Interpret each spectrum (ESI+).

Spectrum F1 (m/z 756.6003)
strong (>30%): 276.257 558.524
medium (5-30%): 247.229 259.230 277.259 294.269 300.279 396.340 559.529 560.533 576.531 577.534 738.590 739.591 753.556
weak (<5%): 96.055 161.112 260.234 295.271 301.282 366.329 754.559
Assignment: Best ion formula, uncertain: C43H82NO9+. A better scan would help confirm this. Much of the strong signal is not assigned to this ion. Retention 9.9 min.

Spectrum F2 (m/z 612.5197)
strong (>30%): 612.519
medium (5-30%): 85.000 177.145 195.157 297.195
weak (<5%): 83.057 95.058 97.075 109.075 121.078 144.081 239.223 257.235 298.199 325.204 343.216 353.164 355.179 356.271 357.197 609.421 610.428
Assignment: Low-mass fragments fit 144.081 C10H10N+, 109.075 C6H9N2+. Formula: undetermined. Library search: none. Retention 9.3 min.

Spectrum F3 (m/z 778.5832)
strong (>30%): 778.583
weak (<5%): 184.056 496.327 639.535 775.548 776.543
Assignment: Best ion formula, uncertain: C43H81NNaO9+. This ion alone may not settle the call. Retention 9.9 min.

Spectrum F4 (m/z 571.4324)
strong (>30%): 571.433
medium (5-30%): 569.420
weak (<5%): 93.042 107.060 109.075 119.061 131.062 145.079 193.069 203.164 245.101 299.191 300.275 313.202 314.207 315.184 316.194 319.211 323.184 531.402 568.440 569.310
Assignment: Low-mass fragments fit 119.061 C7H7N2+, 107.060 C6H7N2+. Formula: undetermined. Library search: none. Retention 9.8 min.

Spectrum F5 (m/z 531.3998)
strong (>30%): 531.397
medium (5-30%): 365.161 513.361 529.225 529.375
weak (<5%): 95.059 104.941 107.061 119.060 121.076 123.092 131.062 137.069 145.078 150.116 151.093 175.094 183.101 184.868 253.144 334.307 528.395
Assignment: Low-mass fragments fit 123.092 C7H11N2+, 121.076 C7H9N2+, 119.060 C7H7N2+. Formula: undetermined. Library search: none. Retention 9.4 min.

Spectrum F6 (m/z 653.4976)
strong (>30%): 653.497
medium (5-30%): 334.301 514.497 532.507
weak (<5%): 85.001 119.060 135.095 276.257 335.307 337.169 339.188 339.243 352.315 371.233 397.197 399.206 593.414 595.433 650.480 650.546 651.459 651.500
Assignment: Low-mass fragments fit 119.060 C7H7N2+. Formula: undetermined. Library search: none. Retention 9.6 min.

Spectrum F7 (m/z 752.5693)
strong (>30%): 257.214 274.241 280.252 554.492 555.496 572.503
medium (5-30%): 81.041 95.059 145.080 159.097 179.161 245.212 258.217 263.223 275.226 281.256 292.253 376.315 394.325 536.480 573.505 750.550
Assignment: Losses from the precursor: C6H12O6 to 572.503. Formula: undetermined. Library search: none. Retention 9.3 min.

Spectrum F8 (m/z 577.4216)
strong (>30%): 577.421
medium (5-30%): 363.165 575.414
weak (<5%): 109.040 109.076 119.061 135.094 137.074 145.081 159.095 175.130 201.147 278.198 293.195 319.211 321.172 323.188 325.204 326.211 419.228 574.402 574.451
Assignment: Low-mass fragments fit 109.076 C6H9N2+, 109.040 C5H5N2O+. Formula: undetermined. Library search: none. Retention 9.6 min.

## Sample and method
Organism or sample type: Sarcophyton glaucum
Mass spectrometer: maXis
Genotype: clade F
Extract: dichloromethane-methanol (1:1)
Material: soft coral tissue, dried
Method: C18 reverse phase, ESI positive, maXis
Latitude and longitude as deposited: 7.18 N, 134.36 E
Study: Sarcophyton coral samples from Palau
